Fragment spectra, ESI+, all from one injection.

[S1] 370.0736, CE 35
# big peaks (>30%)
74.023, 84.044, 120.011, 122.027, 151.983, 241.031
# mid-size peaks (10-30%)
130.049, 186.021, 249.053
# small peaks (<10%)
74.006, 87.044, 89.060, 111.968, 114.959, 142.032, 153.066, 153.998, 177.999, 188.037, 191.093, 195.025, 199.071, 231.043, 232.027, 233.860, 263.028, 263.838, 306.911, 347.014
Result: [M+H]+ of C11H19N3O7S2; best candidate, uncertain: NC(CCC(=O)NC(CSSCC(N)C(=O)O)C(=O)O)C(=O)O. Class: Carboxylic acids and derivatives. Estimated probability 0.61. Observed at 9.5 min.
Annotated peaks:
- 74.006 C2H4NS+
- 74.023 C2H4NO2+
- 84.044 C4H6NO+
- 87.044 C4H7O2+
- 120.011 C3H6NO2S+
- 122.027 C3H8NO2S+
- 130.049 C5H8NO3+
- 153.066 C7H9N2O2+
- 177.999 C5H8NO2S2+
- 186.021 C7H8NO3S+
- 188.037 C7H10NO3S+
- 195.025 C5H11N2O2S2+
- 199.071 C8H11N2O4+
- 231.043 C8H11N2O4S+
- 232.027 C8H10NO5S+
- 241.031 C6H13N2O4S2+
- 249.053 C8H13N2O5S+
Candidates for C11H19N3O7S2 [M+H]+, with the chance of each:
- NC(CCC(=O)NC(CSSCC(N)C(=O)O)C(=O)O)C(=O)O 0.61
- something else 0.39

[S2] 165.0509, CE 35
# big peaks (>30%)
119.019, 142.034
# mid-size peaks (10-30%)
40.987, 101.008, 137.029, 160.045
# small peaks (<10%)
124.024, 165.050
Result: Probably not a sample metabolite as such: magnesium adduct ion, MgC6H9N2O2+. Estimated probability 0.76. Observed at 9.5 min.

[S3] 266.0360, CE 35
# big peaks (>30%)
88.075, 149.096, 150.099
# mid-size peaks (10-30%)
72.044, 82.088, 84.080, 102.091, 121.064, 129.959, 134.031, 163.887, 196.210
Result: Fragments with one fitting formula: 72.044 C3H6NO+. Observed at 9.5 min.

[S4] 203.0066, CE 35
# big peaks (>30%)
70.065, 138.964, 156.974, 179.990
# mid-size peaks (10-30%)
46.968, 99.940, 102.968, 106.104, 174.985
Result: Reads as inorganic or metal-containing ion. Estimated probability 0.80. Observed at 9.5 min.

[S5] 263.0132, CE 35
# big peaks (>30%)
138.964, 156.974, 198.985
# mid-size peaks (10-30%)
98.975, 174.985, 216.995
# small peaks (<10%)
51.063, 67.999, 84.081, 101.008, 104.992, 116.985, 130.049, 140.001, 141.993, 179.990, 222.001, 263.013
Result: Likely Cystine, NC(CSSCC(N)C(=O)O)C(=O)O (C6H12N2O4S2, [M+Na]+). Class: Carboxylic acids and derivatives. This ion alone may not settle the call. Estimated probability 0.82. Observed at 9.5 min.
Annotated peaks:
- 84.081 C5H10N+
- 98.975 H3O4S+
- 138.964 C4H4NaS2+
- 141.993 C3H5NNaO2S+
- 156.974 C4H6NaOS2+
- 174.985 C4H8NaO2S2+ loss of C2H4N2O2
- 263.013 C6H12N2NaO4S2+ precursor

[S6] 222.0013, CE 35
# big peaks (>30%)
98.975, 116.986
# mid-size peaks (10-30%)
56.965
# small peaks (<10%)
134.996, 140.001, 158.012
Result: Reads as inorganic or metal-containing ion. Estimated probability 0.80. Observed at 9.6 min.

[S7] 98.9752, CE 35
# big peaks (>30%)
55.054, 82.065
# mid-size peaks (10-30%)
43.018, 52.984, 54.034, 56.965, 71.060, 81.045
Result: Precursor loses C2H2O to 56.965. Observed at 9.5 min.

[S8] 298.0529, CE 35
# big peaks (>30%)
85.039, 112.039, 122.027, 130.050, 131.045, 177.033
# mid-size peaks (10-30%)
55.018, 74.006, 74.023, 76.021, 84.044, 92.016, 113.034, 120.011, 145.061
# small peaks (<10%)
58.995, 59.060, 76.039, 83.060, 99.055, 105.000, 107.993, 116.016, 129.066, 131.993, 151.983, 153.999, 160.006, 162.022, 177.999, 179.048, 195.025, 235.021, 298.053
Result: [M+H]+ of C8H15N3O5S2; probably Cystinylglycine, NC(CSSCC(N)C(=O)NCC(=O)O)C(=O)O or a near isomer. Class: Carboxylic acids and derivatives. Estimated probability 0.83. Observed at 9.4 min.
Annotated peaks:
- 55.018 C3H3O+
- 74.006 C2H4NS+
- 74.023 C2H4NO2+
- 76.021 C2H6NS+
- 76.039 C2H6NO2+
- 84.044 C4H6NO+
- 85.039 C3H5N2O+
- 92.016 C2H6NOS+
- 99.055 C4H7N2O+
- 105.000 C3H5O2S+
- 112.039 C5H6NO2+
- 113.034 C4H5N2O2+
- 120.011 C3H6NO2S+
- 122.027 C3H8NO2S+
- 130.050 C5H8NO3+
- 131.045 C4H7N2O3+
- 131.993 C4H6NS2+
- 145.061 C5H9N2O3+
- 151.983 C3H6NO2S2+
- 153.999 C3H8NO2S2+
- 160.006 C5H6NO3S+
- 162.022 C5H8NO3S+
- 177.033 C5H9N2O3S+
- 179.048 C5H11N2O3S+
- 235.021 C7H11N2O3S2+ loss of CH5NO2
- 298.053 C8H16N3O5S2+ precursor
Candidates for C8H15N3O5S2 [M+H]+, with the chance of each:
- Cystinylglycine, NC(CSSCC(N)C(=O)NCC(=O)O)C(=O)O 0.83
- NCC(=O)NC(CSSCC(N)C(=O)O)C(=O)O 0.04
- something else 0.13

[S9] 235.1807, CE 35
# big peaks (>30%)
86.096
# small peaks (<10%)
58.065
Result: Ion C14H23N2O+, likely [M+H]+ of C14H22N2O; structure open. Estimated probability 0.99. Observed at 9.5 min.
Annotated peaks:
- 86.096 C5H12N+

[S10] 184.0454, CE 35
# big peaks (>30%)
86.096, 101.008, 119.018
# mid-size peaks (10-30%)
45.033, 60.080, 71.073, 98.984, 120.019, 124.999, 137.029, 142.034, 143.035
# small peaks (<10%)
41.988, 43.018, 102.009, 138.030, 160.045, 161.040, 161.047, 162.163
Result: Precursor loses C2H2O to 142.034. Observed at 9.4 min.

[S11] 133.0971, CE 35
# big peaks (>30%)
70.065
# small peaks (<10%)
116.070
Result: Likely Ornithine, NCCCC(N)C(=O)O (C5H12N2O2, [M+H]+). Estimated probability 0.83. Observed at 9.4 min.
Annotated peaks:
- 70.065 C4H8N+ loss of CH5NO2
- 116.070 C5H10NO2+ loss of NH3
Candidates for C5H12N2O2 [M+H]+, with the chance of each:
- Ornithine, NCCCC(N)C(=O)O 0.83
- something else 0.17

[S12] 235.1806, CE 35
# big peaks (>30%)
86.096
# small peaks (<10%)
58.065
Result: Ion C14H23N2O+, likely [M+H]+ of C14H22N2O; structure open. Estimated probability 0.99. Observed at 9.6 min.
Annotated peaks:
- 58.065 C3H8N+
- 86.096 C5H12N+

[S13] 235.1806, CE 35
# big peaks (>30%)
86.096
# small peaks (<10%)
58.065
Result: Ion C14H23N2O+, likely [M+H]+ of C14H22N2O; structure open. Estimated probability 0.99. Observed at 9.8 min.
Annotated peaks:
- 58.065 C3H8N+
- 86.096 C5H12N+

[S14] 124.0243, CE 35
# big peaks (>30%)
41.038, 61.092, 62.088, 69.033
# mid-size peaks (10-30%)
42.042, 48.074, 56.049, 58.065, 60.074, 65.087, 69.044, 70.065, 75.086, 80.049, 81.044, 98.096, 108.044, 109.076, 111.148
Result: Fragments with one fitting formula: 69.044 C3H5N2+. Observed at 9.6 min.

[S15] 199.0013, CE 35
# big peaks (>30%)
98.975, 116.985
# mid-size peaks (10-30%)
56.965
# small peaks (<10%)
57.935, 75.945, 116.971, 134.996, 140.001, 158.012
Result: Reads as inorganic or metal-containing ion. Estimated probability 0.80. The spectrum may be mixed. Observed at 9.9 min.

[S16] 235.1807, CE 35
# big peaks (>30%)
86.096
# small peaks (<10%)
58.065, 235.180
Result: Ion C14H23N2O+, likely [M+H]+ of C14H22N2O; structure open. Estimated probability 0.99. Observed at 9.7 min.
Annotated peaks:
- 86.096 C5H12N+
- 235.180 C14H23N2O+ precursor

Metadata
Organism: Homo sapiens
MS platform: Thermo Orbitrap Fusion Lumos Tribrid
Material: bone marrow serum
Clinical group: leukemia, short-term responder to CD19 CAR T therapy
Treatment: CD19 CAR T cell therapy
Method: HILIC positive
Time: day 28 after CAR T infusion
Sample: outcome: Short term responders
Data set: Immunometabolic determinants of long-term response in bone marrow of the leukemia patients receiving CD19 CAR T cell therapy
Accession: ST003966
